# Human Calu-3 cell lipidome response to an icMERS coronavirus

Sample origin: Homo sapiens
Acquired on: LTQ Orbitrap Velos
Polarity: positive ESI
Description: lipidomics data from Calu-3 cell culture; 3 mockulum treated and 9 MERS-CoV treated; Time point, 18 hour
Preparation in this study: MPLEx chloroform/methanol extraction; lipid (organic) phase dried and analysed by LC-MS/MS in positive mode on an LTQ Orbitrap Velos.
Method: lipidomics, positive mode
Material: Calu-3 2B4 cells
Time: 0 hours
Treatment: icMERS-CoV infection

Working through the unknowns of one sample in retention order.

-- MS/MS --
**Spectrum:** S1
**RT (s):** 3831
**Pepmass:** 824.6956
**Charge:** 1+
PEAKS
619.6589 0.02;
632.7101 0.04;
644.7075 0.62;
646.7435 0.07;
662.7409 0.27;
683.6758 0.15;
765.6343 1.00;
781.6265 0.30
Ion formula probably C49H94NO8+. A better scan would help confirm this. Some main peaks are unassigned, so the spectrum may be mixed.

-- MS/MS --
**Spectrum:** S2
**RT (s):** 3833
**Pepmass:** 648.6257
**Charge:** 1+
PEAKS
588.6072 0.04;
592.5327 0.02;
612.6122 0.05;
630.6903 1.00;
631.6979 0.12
The ion is C42H82NO3+. A better scan would help confirm this. Some main peaks are unassigned, so the spectrum may be mixed.

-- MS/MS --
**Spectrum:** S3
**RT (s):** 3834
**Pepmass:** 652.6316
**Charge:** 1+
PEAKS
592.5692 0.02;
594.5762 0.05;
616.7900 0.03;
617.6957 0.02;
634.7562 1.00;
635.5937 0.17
Reads as inorganic or metal-containing ion.

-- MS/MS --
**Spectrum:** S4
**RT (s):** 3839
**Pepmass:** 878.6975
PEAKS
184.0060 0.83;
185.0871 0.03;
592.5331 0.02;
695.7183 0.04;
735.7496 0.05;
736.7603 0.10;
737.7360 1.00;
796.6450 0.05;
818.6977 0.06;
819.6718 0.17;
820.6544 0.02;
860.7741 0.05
Ion formula probably C52H97NO7P+. Another ion of the same compound would help confirm this.

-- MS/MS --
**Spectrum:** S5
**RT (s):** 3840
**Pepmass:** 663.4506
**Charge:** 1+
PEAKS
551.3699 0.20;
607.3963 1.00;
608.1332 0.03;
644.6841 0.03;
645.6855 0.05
The ion is C42H64O4P+. A better scan would help confirm this.

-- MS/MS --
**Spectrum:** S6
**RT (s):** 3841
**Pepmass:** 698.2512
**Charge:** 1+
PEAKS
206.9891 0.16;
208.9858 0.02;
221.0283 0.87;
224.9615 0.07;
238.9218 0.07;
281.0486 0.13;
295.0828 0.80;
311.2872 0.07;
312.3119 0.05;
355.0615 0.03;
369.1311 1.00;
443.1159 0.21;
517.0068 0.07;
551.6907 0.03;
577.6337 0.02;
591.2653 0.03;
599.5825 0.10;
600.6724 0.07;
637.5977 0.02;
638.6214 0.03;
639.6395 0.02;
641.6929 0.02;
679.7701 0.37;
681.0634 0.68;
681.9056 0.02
Reads as siloxane background ion. A better scan would help confirm this.

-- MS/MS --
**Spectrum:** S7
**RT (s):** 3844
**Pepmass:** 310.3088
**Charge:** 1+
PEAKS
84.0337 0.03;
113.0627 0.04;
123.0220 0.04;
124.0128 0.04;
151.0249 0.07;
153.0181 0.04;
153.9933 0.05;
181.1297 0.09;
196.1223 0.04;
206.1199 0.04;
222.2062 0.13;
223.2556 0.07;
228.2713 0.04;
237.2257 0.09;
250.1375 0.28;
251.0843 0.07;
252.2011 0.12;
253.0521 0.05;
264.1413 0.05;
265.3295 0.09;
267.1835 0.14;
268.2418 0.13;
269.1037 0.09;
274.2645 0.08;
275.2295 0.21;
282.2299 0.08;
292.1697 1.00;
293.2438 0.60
Ion formula probably C20H40NO+. Some main peaks are unassigned, so the spectrum may be mixed.

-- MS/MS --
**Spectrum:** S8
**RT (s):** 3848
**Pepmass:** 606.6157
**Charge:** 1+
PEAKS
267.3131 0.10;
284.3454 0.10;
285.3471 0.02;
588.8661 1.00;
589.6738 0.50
The ion is C40H80NO2+. A better scan would help confirm this. Some main peaks are unassigned, so the spectrum may be mixed.
